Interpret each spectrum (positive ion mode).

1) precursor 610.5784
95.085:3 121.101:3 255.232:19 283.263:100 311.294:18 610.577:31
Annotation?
Best ion formula, uncertain: C38H76NO4+. Estimated probability 0.82. RT = 416 s.
Structure candidates for C38H76NO4 [M]+, most likely first: bis(2-hexadecanoyloxyethyl)-dimethylazanium, CCCCCCCCCCCCCCCC(=O)OCC[N+](C)(C)CCOC(=O)CCCCCCCCCCCCCCC: 0.36; other: 0.64
Assigned peaks: 610.577: precursor; 311.294: C20H39O2+; 283.263: C18H35O2+; 255.232: C16H31O2+

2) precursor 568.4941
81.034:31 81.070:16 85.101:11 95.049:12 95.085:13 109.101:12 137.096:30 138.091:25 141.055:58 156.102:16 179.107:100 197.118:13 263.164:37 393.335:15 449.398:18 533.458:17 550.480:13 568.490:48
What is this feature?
Best ion formula, uncertain: C34H66NO5+. Estimated probability 0.79. RT = 417 s.
Assigned peaks: 568.490: precursor; 533.458: C34H61O4+ loss of H2O + NH3; 449.398: C29H53O3+; 393.335: C25H45O3+; 263.164: C16H23O3+; 197.118: C11H17O3+; 179.107: C11H15O2+; 156.102: C8H14NO2+; 141.055: C7H9O3+; 137.096: C9H13O+; 109.101: C8H13+; 95.085: C7H11+; 95.049: C6H7O+; 85.101: C6H13+; 81.070: C6H9+; 81.034: C5H5O+

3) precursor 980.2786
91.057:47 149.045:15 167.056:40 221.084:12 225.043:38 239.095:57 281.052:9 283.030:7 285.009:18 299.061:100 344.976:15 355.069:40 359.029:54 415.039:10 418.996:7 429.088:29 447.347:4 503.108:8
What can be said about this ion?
Reads as siloxane background ion. Estimated probability 0.95. RT = 418 s

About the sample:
Species: Amycolatopsis
Mass spectrometer: Q-Exactive
Study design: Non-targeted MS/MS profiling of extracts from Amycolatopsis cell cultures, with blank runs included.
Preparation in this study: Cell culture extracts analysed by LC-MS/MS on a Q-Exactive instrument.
Method: Q-Exactive LC-MS/MS
Material: cell culture extract
Data set: Amycolatopsis Extracts
Tags: Amycolatopsis, LC-MS/MS, extracts
Repository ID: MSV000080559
